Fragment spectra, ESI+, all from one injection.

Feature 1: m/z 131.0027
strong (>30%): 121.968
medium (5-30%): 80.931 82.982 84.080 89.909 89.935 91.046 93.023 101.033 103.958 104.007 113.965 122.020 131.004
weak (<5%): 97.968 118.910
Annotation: Reads as inorganic or metal-containing ion. RT = 5.7 min

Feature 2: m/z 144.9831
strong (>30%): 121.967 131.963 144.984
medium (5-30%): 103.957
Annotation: Reads as inorganic or metal-containing ion. RT = 5.7 min

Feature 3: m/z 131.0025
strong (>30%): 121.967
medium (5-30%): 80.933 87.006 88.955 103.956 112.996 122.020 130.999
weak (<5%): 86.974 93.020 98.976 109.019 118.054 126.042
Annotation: Reads as inorganic or metal-containing ion. RT = 5.8 min

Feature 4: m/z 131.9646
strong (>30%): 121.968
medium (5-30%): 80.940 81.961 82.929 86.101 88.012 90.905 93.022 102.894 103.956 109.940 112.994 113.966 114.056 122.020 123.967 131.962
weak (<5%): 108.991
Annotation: Reads as inorganic or metal-containing ion. RT = 5.9 min

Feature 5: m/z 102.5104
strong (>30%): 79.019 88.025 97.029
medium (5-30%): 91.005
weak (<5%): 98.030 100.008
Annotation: No confident match or formula. RT = 5.8 min

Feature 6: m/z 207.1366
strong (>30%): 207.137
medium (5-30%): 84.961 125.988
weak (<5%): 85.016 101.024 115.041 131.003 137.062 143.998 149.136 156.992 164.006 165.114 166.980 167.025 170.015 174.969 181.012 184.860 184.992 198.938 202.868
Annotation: No annotation. RT = 5.7 min

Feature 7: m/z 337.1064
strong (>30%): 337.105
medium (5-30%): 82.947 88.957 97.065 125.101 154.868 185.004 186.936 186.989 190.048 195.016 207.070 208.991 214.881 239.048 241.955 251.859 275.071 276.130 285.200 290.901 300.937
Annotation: Not annotated. RT = 5.8 min

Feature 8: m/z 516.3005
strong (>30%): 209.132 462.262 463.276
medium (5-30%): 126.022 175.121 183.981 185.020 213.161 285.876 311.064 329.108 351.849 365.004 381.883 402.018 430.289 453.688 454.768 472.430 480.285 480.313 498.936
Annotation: Tentative composition C26H46NO7S+. This scan alone may not settle the call. Some main peaks are unassigned, so the spectrum may be mixed. RT = 5.8 min

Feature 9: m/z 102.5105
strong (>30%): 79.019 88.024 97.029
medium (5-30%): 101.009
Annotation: Unknown. RT = 5.8 min

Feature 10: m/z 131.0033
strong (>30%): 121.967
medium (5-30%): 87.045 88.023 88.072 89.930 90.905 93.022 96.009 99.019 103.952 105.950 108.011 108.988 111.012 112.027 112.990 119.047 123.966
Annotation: Reads as inorganic or metal-containing ion. This scan alone may not settle the call. RT = 5.8 min

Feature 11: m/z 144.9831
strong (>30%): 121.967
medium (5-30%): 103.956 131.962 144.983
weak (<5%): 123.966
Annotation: Probably not a sample metabolite as such: chromium adduct ion, CrC2H7NO3+. This scan alone may not settle the call. RT = 5.7 min

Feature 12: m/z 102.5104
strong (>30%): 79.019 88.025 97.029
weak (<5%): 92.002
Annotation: No confident match or formula. RT = 5.7 min

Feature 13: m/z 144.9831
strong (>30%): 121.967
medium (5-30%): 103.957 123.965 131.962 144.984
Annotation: Probably not a sample metabolite as such: chromium adduct ion, CrC2H7NO3+. This scan alone may not settle the call. RT = 5.7 min

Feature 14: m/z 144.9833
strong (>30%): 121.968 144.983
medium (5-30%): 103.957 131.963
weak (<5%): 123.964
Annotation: Probably not a sample metabolite as such: chromium adduct ion, CrC2H7NO3+. This scan alone may not settle the call. RT = 5.8 min

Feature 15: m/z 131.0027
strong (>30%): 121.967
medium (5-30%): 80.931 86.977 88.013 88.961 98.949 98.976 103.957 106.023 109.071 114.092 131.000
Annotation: Reads as inorganic or metal-containing ion. RT = 5.9 min

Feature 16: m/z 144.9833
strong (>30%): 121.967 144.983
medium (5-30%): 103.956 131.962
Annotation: Probably not a sample metabolite as such: chromium adduct ion, CrC2H7NO3+. This scan alone may not settle the call. RT = 5.8 min

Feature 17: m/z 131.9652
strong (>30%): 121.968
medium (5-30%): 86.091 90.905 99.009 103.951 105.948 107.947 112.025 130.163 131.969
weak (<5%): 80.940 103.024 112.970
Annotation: Reads as inorganic or metal-containing ion. RT = 5.8 min

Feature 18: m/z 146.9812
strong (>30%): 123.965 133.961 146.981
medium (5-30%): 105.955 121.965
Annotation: Reads as inorganic or metal-containing ion. RT = 5.7 min

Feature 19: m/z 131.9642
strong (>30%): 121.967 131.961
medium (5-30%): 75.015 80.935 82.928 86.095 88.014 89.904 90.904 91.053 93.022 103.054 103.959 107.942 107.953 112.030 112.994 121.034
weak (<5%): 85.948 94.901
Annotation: Reads as inorganic or metal-containing ion. This scan alone may not settle the call. RT = 5.9 min

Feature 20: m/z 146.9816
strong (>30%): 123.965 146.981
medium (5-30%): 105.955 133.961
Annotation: Reads as inorganic or metal-containing ion. RT = 5.7 min

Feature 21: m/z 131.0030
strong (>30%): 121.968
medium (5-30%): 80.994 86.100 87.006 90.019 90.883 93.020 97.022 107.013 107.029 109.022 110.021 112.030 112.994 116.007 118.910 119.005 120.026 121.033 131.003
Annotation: Reads as inorganic or metal-containing ion. This scan alone may not settle the call. RT = 5.9 min

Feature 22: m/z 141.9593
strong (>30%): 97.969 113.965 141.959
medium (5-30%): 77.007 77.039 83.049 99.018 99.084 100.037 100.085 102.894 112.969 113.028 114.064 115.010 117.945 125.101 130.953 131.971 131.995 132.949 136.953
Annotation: Reads as inorganic or metal-containing ion. This scan alone may not settle the call. RT = 5.8 min

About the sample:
Source: Mus musculus
MS platform: maXis 4G
Preparation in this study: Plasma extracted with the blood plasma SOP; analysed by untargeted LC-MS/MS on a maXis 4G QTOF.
Group: specific-pathogen-free mouse
Study: Nobel twin study blood plasma
